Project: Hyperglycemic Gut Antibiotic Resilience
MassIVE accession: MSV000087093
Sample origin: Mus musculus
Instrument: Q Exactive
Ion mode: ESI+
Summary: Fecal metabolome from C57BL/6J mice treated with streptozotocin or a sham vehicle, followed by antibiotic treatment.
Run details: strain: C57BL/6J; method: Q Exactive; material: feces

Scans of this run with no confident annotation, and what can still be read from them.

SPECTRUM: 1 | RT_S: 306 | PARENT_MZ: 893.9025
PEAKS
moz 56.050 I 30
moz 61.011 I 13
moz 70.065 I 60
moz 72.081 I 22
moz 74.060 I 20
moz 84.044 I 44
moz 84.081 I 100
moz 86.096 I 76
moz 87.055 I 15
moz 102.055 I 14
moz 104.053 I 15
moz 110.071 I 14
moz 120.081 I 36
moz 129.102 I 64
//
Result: Fragments with one fitting formula: 129.102 C6H13N2O+, 120.081 C8H10N+, 110.071 C5H8N3+, 102.055 C4H8NO2+, 87.055 C3H7N2O+, 86.096 C5H12N+, 84.081 C5H10N+, 84.044 C4H6NO+, 74.060 C3H8NO+, 72.081 C4H10N+, 70.065 C4H8N+, 56.050 C3H6N+. Possible markers: 120.081 (phenylalanine immonium), 86.096 (leucine or isoleucine immonium), 84.081 (lysine or pipecolate immonium). No formula scored well. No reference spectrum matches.

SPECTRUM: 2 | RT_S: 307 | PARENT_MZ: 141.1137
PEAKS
moz 58.065 I 8 label C3H8N+ (loss of C3H5N3)
moz 71.060 I 8 label C3H7N2+ (loss of C3H6N2)
moz 72.937 I 3
moz 73.040 I 6
moz 85.076 I 36 label C4H9N2+ (loss of C2H4N2)
moz 95.086 I 6
moz 97.065 I 7
moz 98.071 I 20 label C4H8N3+ (loss of C2H5N)
moz 100.076 I 3
moz 112.087 I 72 label C5H10N3+ (loss of CH3N)
moz 116.972 I 13
moz 117.969 I 3
moz 118.967 I 6
moz 141.114 I 100 label precursor
//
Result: [M+H]+ of C6H12N4, probably Methenamine, C1N2CN3CN1CN(C2)C3.
Ranked candidates for C6H12N4 [M+H]+: Methenamine, C1N2CN3CN1CN(C2)C3 0.87 | not listed 0.13

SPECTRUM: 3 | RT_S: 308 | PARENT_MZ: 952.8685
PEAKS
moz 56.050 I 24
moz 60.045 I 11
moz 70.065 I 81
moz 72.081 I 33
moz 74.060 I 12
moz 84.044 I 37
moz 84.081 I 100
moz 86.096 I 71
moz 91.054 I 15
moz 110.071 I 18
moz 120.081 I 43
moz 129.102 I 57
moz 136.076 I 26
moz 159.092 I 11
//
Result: Fragments with one fitting formula: 159.092 C10H11N2+, 136.076 C8H10NO+, 129.102 C6H13N2O+, 120.081 C8H10N+, 110.071 C5H8N3+, 91.054 C7H7+, 86.096 C5H12N+, 84.081 C5H10N+, 84.044 C4H6NO+, 74.060 C3H8NO+, 72.081 C4H10N+, 70.065 C4H8N+, 60.045 C2H6NO+, 56.050 C3H6N+. Possible markers: 136.076 (tyrosine immonium), 120.081 (phenylalanine immonium), 110.071 (histidine immonium). No formula scored well. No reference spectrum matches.

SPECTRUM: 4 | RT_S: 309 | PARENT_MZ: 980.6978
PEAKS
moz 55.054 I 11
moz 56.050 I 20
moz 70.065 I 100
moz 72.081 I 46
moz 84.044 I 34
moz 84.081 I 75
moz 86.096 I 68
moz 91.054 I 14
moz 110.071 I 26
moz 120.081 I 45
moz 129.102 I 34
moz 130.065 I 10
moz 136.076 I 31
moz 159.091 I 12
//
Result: Fragments with one fitting formula: 159.091 C10H11N2+, 136.076 C8H10NO+, 130.065 C9H8N+, 129.102 C6H13N2O+, 120.081 C8H10N+, 110.071 C5H8N3+, 91.054 C7H7+, 86.096 C5H12N+, 84.081 C5H10N+, 84.044 C4H6NO+, 72.081 C4H10N+, 70.065 C4H8N+, 56.050 C3H6N+, 55.054 C4H7+. Possible markers: 136.076 (tyrosine immonium), 120.081 (phenylalanine immonium), 110.071 (histidine immonium). No formula scored well. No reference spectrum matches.

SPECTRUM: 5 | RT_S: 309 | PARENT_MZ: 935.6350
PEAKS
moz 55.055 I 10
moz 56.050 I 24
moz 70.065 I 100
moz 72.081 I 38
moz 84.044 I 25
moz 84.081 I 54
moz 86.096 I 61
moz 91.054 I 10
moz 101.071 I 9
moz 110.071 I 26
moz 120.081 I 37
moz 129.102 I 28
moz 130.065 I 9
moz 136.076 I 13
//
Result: Fragments with one fitting formula: 136.076 C8H10NO+, 130.065 C9H8N+, 129.102 C6H13N2O+, 120.081 C8H10N+, 110.071 C5H8N3+, 101.071 C4H9N2O+, 91.054 C7H7+, 86.096 C5H12N+, 84.081 C5H10N+, 84.044 C4H6NO+, 72.081 C4H10N+, 70.065 C4H8N+, 56.050 C3H6N+, 55.055 C4H7+. Possible markers: 120.081 (phenylalanine immonium), 110.071 (histidine immonium), 86.096 (leucine or isoleucine immonium). No formula scored well. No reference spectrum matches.

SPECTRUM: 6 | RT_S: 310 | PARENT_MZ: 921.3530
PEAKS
moz 56.050 I 23 label C3H6N+
moz 70.065 I 94 label C4H8N+
moz 72.081 I 38 label C4H10N+
moz 84.044 I 25 label C4H6NO+
moz 84.081 I 69 label C5H10N+
moz 86.096 I 71 label C5H12N+
moz 91.054 I 15 label C7H7+
moz 110.071 I 100 label C5H8N3+
moz 120.081 I 67 label C8H10N+
moz 129.103 I 30 label C6H13N2O+
moz 136.076 I 19 label C8H10NO+
moz 148.076 I 17 label C9H10NO+
moz 231.149 I 18 label C14H19N2O+
moz 921.349 I 22 label precursor
//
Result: Ion formula probably C42H53N10O12S+. This scan alone may not settle the call.

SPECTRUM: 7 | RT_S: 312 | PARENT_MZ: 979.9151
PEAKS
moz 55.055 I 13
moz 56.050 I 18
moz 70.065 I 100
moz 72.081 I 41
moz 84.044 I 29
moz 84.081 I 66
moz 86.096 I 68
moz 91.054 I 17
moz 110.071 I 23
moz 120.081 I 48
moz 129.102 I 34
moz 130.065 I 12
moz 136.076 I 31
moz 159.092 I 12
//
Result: Fragments with one fitting formula: 159.092 C10H11N2+, 136.076 C8H10NO+, 130.065 C9H8N+, 129.102 C6H13N2O+, 120.081 C8H10N+, 110.071 C5H8N3+, 91.054 C7H7+, 86.096 C5H12N+, 84.081 C5H10N+, 84.044 C4H6NO+, 72.081 C4H10N+, 70.065 C4H8N+, 56.050 C3H6N+, 55.055 C4H7+. Possible markers: 136.076 (tyrosine immonium), 120.081 (phenylalanine immonium), 110.071 (histidine immonium). No formula scored well. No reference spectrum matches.

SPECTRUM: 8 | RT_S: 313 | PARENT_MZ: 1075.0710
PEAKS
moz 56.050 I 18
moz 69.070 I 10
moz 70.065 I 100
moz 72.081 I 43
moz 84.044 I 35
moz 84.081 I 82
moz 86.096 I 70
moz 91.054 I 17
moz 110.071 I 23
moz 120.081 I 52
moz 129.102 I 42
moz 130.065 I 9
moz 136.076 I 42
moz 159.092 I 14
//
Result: Fragments with one fitting formula: 159.092 C10H11N2+, 136.076 C8H10NO+, 130.065 C9H8N+, 129.102 C6H13N2O+, 120.081 C8H10N+, 110.071 C5H8N3+, 91.054 C7H7+, 86.096 C5H12N+, 84.081 C5H10N+, 84.044 C4H6NO+, 72.081 C4H10N+, 70.065 C4H8N+, 69.070 C5H9+, 56.050 C3H6N+. Possible markers: 136.076 (tyrosine immonium), 120.081 (phenylalanine immonium), 110.071 (histidine immonium). No formula scored well. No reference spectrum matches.

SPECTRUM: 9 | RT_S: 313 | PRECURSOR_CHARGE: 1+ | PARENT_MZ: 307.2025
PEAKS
moz 55.054 I 10 label C4H7+
moz 81.070 I 4 label C6H9+
moz 83.086 I 14 label C6H11+
moz 93.070 I 3
moz 95.086 I 3
moz 105.070 I 5 label C8H9+
moz 109.101 I 3
moz 119.086 I 4 label C9H11+ (loss of C8H16N2O3)
moz 122.096 I 77 label C8H12N+ (loss of C9H15NO3)
moz 126.091 I 8 label C7H12NO+ (loss of C10H15NO2)
moz 164.107 I 13 label C10H14NO+ (loss of C7H13NO2)
moz 182.118 I 100 label C10H16NO2+ (loss of C7H11NO)
moz 247.181 I 19 label C15H23N2O+ (loss of C2H4O2)
moz 307.202 I 21 label precursor
//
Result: Ion formula probably C17H27N2O3+.

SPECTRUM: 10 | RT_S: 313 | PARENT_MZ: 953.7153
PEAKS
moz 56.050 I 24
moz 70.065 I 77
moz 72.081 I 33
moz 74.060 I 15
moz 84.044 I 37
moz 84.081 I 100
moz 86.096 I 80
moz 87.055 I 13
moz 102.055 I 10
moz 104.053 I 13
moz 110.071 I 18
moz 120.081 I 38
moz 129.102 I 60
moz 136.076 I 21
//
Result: Fragments with one fitting formula: 136.076 C8H10NO+, 129.102 C6H13N2O+, 120.081 C8H10N+, 110.071 C5H8N3+, 102.055 C4H8NO2+, 87.055 C3H7N2O+, 86.096 C5H12N+, 84.081 C5H10N+, 84.044 C4H6NO+, 74.060 C3H8NO+, 72.081 C4H10N+, 70.065 C4H8N+, 56.050 C3H6N+. Possible markers: 136.076 (tyrosine immonium), 120.081 (phenylalanine immonium), 110.071 (histidine immonium). No formula scored well. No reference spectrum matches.

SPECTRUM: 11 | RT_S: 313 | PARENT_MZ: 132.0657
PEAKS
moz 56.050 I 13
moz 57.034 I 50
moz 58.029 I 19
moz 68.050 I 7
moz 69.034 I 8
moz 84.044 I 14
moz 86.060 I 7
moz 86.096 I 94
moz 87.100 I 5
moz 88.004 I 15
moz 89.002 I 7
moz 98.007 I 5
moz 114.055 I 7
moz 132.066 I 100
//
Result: Composition C5H10NO3+; not identified further.

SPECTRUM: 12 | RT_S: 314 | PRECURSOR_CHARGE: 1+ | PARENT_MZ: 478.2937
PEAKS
moz 60.081 I 8 label C3H10N+
moz 84.081 I 3
moz 86.096 I 25 label C5H12N+
moz 93.070 I 3
moz 104.107 I 100 label C5H14NO+
moz 120.081 I 5 label C8H10N+
moz 125.000 I 13 label C2H6O4P+
moz 184.074 I 28 label C5H15NO4P+
//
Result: Likely formula C23H44NO7P ([M+H]+, ion C23H45NO7P+). Likely class: Glycerophospholipids.

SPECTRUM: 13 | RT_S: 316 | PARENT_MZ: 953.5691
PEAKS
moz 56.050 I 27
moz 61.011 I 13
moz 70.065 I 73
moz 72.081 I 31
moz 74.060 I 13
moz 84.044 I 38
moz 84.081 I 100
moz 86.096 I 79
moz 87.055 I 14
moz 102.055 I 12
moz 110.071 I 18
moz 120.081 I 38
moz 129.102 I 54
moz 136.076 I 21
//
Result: Fragments with one fitting formula: 136.076 C8H10NO+, 129.102 C6H13N2O+, 120.081 C8H10N+, 110.071 C5H8N3+, 102.055 C4H8NO2+, 87.055 C3H7N2O+, 86.096 C5H12N+, 84.081 C5H10N+, 84.044 C4H6NO+, 74.060 C3H8NO+, 72.081 C4H10N+, 70.065 C4H8N+, 56.050 C3H6N+. Possible markers: 136.076 (tyrosine immonium), 120.081 (phenylalanine immonium), 110.071 (histidine immonium). No formula scored well. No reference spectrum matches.

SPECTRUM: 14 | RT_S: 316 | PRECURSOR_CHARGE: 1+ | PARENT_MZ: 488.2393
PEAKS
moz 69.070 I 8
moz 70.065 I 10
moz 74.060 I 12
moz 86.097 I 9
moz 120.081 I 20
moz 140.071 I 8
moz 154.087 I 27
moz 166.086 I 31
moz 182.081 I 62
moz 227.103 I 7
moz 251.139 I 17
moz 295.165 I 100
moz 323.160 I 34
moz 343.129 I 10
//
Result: Fragments with one fitting formula: 166.086 C9H12NO2+, 154.087 C8H12NO2+, 140.071 C7H10NO2+, 120.081 C8H10N+, 86.097 C5H12N+, 74.060 C3H8NO+, 70.065 C4H8N+, 69.070 C5H9+. Possible markers: 120.081 (phenylalanine immonium). Ranked ion formulas (unconfirmed): C25H34N3O7+ (score 0.41, explains 97%). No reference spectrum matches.

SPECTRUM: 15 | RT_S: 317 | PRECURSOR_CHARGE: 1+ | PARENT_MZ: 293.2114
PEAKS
moz 55.055 I 34 label C4H7+
moz 67.054 I 40 label C5H7+
moz 69.070 I 30 label C5H9+
moz 79.054 I 55 label C6H7+
moz 81.070 I 64 label C6H9+
moz 91.054 I 39 label C7H7+
moz 93.070 I 41 label C7H9+
moz 95.086 I 53 label C7H11+ (loss of C11H18O3)
moz 105.070 I 28 label C8H9+ (loss of C10H20O3)
moz 108.081 I 63
moz 121.101 I 24 label C9H13+ (loss of C9H16O3)
moz 168.102 I 80
moz 275.200 I 55 label C18H27O2+ (loss of H2O)
moz 293.212 I 100 label precursor
//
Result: Composition C18H29O3+; not identified further.

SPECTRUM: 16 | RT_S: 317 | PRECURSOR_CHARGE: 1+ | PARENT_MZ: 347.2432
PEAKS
moz 55.055 I 16 label C4H7+
moz 67.054 I 35 label C5H7+
moz 79.054 I 24 label C6H7+
moz 81.070 I 41 label C6H9+
moz 91.054 I 15 label C7H7+
moz 93.070 I 27 label C7H9+
moz 95.086 I 33 label C7H11+
moz 107.086 I 15 label C8H11+
moz 109.101 I 25 label C8H13+
moz 121.101 I 17 label C9H13+
moz 133.101 I 15 label C10H13+
moz 275.201 I 57 label C18H27O2+ (loss of H8O4)
moz 293.211 I 100 label C18H29O3+ (loss of 3 H2O)
moz 311.220 I 19
//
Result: Likely formula C18H34O6 ([M+H]+, ion C18H35O6+).
Ranked candidates for C18H34O6 [M+H]+: Phloionic acid, O=C(O)CCCCCCCC(O)C(O)CCCCCCCC(=O)O 0.30 | not listed 0.70

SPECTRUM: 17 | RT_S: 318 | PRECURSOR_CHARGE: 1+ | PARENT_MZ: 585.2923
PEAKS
moz 70.065 I 32 label C4H8N+
moz 74.060 I 4
moz 86.096 I 3
moz 116.071 I 86 label C5H10NO2+
moz 120.081 I 100 label C8H10N+
moz 154.086 I 8 label C8H12NO2+
moz 166.086 I 6 label C9H12NO2+
moz 182.081 I 28 label C9H12NO3+
moz 227.103 I 3
moz 251.140 I 5
moz 263.139 I 30 label C14H19N2O3+
moz 295.165 I 27 label C15H23N2O4+
moz 323.160 I 20 label C16H23N2O5+
moz 470.228 I 6 label C25H32N3O6+ (loss of C5H9NO2)
//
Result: Likely formula C30H40N4O8 ([M+H]+, ion C30H41N4O8+).

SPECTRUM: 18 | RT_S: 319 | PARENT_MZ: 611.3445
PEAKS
moz 120.081 I 5 label C8H10N+
moz 121.089 I 3
moz 124.076 I 6 label C7H10NO+
moz 126.022 I 6
moz 138.091 I 6 label C8H12NO+
moz 180.102 I 100 label C10H14NO2+
moz 303.170 I 19 label C17H23N2O3+
moz 305.186 I 5 label C17H25N2O3+
moz 335.237 I 4
moz 478.263 I 10 label C32H34N2O2+•
moz 496.274 I 3
moz 514.283 I 6
//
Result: Ion formula probably C33H47N4O7+. This ion alone may not settle the call.

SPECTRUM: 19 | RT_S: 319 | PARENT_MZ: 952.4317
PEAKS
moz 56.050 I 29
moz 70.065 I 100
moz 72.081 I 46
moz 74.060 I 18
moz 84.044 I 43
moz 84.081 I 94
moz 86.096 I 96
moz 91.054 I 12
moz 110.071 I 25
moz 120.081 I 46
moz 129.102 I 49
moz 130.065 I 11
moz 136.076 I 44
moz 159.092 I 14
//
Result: Fragments with one fitting formula: 159.092 C10H11N2+, 136.076 C8H10NO+, 130.065 C9H8N+, 129.102 C6H13N2O+, 120.081 C8H10N+, 110.071 C5H8N3+, 91.054 C7H7+, 86.096 C5H12N+, 84.081 C5H10N+, 84.044 C4H6NO+, 74.060 C3H8NO+, 72.081 C4H10N+, 70.065 C4H8N+, 56.050 C3H6N+. Possible markers: 136.076 (tyrosine immonium), 120.081 (phenylalanine immonium), 110.071 (histidine immonium). No formula scored well. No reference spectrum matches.

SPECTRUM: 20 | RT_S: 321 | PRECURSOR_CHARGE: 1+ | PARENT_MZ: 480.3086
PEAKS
moz 60.081 I 8 label C3H10N+
moz 86.096 I 20 label C5H12N+
moz 104.107 I 100 label C5H14NO+
moz 125.000 I 14 label C2H6O4P+
moz 126.022 I 10
moz 184.074 I 27 label C5H15NO4P+
moz 337.253 I 5
moz 462.261 I 7
//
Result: Likely the lipid LPC 15:1 (C23H46NO7P, [M+H]+).

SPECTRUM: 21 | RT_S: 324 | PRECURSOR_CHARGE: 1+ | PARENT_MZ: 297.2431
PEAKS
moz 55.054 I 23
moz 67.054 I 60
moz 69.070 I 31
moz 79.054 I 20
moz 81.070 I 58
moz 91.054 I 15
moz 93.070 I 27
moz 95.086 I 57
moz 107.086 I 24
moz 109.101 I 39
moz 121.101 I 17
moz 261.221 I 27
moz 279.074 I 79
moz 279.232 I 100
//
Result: Losses from the precursor: H2O to 279.232, 2 H2O to 261.221. Fragments with one fitting formula: 121.101 C9H13+, 109.101 C8H13+, 107.086 C8H11+, 95.086 C7H11+, 93.070 C7H9+, 91.054 C7H7+, 81.070 C6H9+, 79.054 C6H7+, 69.070 C5H9+, 67.054 C5H7+, 55.054 C4H7+. Possible markers: 91.054 (benzyl or tropylium). No formula scored well. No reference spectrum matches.

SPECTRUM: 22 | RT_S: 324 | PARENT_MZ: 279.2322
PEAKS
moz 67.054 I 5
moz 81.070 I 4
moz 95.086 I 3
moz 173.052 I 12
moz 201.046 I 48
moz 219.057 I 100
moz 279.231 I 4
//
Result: Composition C18H31O2+; not identified further. This scan alone may not settle the call.

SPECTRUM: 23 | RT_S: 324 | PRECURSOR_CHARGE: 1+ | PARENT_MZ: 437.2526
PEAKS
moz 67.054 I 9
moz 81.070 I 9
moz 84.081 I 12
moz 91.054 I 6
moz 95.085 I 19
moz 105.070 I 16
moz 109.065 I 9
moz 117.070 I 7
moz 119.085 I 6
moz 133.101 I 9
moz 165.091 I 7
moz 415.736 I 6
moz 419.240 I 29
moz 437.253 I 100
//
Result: Fragments with one fitting formula: 165.091 C10H13O2+, 133.101 C10H13+, 119.085 C9H11+, 117.070 C9H9+, 109.065 C7H9O+, 105.070 C8H9+, 95.085 C7H11+, 91.054 C7H7+, 84.081 C5H10N+, 81.070 C6H9+, 67.054 C5H7+. Possible markers: 91.054 (benzyl or tropylium), 84.081 (lysine or pipecolate immonium). No formula scored well. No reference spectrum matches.

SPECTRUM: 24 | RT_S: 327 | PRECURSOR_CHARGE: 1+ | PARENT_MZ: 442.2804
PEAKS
moz 67.054 I 9 label C5H7+
moz 79.054 I 13 label C6H7+
moz 81.070 I 14 label C6H9+
moz 84.044 I 100 label C4H6NO+
moz 91.054 I 8 label C7H7+
moz 93.070 I 11 label C7H9+
moz 95.085 I 12 label C7H11+
moz 102.055 I 29 label C4H8NO2+
moz 105.070 I 8 label C8H9+
moz 107.085 I 9 label C8H11+
moz 119.086 I 8 label C9H11+
moz 130.050 I 92 label C5H8NO3+
moz 148.061 I 51 label C5H10NO4+
moz 277.217 I 18 label C18H29O2+ (loss of C5H11NO5)
//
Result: Likely formula C23H39NO7 ([M+H]+, ion C23H40NO7+).

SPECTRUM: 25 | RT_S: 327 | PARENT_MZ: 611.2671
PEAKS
moz 55.055 I 4 label C4H7+
moz 81.070 I 4 label C6H9+
moz 126.022 I 17 label C2H8NO3S+
moz 180.102 I 100 label C10H14NO2+
moz 208.064 I 4 label C7H14NO4S+
moz 303.170 I 13 label C17H23N2O3+
moz 305.185 I 6 label C17H25N2O3+
moz 317.224 I 4
moz 335.237 I 9
moz 460.252 I 8
moz 478.258 I 24
moz 496.271 I 7
moz 514.282 I 11 label C26H44NO7S+ (loss of H3NO3S)
moz 531.309 I 5 label C26H47N2O7S+ (loss of SO3)
//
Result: Ion formula probably C26H47N2O10S2+. This scan alone may not settle the call.

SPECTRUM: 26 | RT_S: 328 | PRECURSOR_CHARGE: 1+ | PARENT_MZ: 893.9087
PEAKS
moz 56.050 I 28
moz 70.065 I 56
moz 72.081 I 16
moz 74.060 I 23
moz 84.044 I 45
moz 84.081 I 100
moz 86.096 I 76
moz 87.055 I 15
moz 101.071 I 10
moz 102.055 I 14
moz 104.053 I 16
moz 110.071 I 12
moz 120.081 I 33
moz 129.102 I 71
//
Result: Fragments with one fitting formula: 129.102 C6H13N2O+, 120.081 C8H10N+, 110.071 C5H8N3+, 102.055 C4H8NO2+, 101.071 C4H9N2O+, 87.055 C3H7N2O+, 86.096 C5H12N+, 84.081 C5H10N+, 84.044 C4H6NO+, 74.060 C3H8NO+, 72.081 C4H10N+, 70.065 C4H8N+, 56.050 C3H6N+. Possible markers: 120.081 (phenylalanine immonium), 86.096 (leucine or isoleucine immonium), 84.081 (lysine or pipecolate immonium). No formula scored well. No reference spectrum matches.

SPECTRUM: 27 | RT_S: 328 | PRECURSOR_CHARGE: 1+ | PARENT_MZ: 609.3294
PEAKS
moz 106.065 I 12 label C7H8N+
moz 107.073 I 6
moz 108.081 I 33 label C7H10N+
moz 126.092 I 6 label C7H12NO+
moz 148.076 I 49 label C9H10NO+
moz 150.092 I 34 label C9H12NO+
moz 166.086 I 100 label C9H12NO2+
moz 168.102 I 51 label C9H14NO2+
moz 175.216 I 6
moz 180.102 I 17 label C10H14NO2+
moz 275.173 I 6
moz 291.170 I 32 label C16H23N2O3+
moz 293.185 I 40
moz 603.584 I 8
//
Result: Likely formula C33H44N4O7 ([M+H]+, ion C33H45N4O7+).
Ranked candidates for C33H44N4O7 [M+H]+: CCC1=C(C)C(Cc2[nH]c(Cc3[nH]c(CC4NC(=O)C(C)=C4CCO)c(C)c3CCC(=O)O)c(CCC(=O)O)c2C)NC1=O 0.10 | not listed 0.90

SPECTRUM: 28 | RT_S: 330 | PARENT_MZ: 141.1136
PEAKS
moz 58.065 I 6 label C3H8N+ (loss of C3H5N3)
moz 71.060 I 8 label C3H7N2+ (loss of C3H6N2)
moz 73.040 I 6
moz 81.070 I 3
moz 85.076 I 31 label C4H9N2+ (loss of C2H4N2)
moz 95.086 I 4
moz 97.065 I 7
moz 98.071 I 21 label C4H8N3+ (loss of C2H5N)
moz 100.076 I 4
moz 112.087 I 75 label C5H10N3+ (loss of CH3N)
moz 116.972 I 9
moz 117.969 I 3
moz 118.967 I 11
moz 141.113 I 100 label precursor
//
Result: [M+H]+ of C6H12N4, probably Methenamine, C1N2CN3CN1CN(C2)C3.
Ranked candidates for C6H12N4 [M+H]+: Methenamine, C1N2CN3CN1CN(C2)C3 0.87 | not listed 0.13

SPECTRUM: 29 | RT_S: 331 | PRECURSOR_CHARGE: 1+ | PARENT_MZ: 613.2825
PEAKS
moz 107.085 I 12 label C8H11+
moz 126.022 I 67 label C2H8NO3S+
moz 157.102 I 12 label C12H13+
moz 159.117 I 12 label C12H15+
moz 199.148 I 15 label C15H19+
moz 209.132 I 21
moz 213.164 I 13 label C16H21+
moz 227.143 I 17 label C16H19O+
moz 319.241 I 20
moz 337.252 I 38
moz 462.267 I 100
moz 480.278 I 59
moz 498.288 I 42
moz 516.299 I 18 label C26H46NO7S+ (loss of H3NO3S)
//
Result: Composition C26H49N2O10S2+; not identified further.
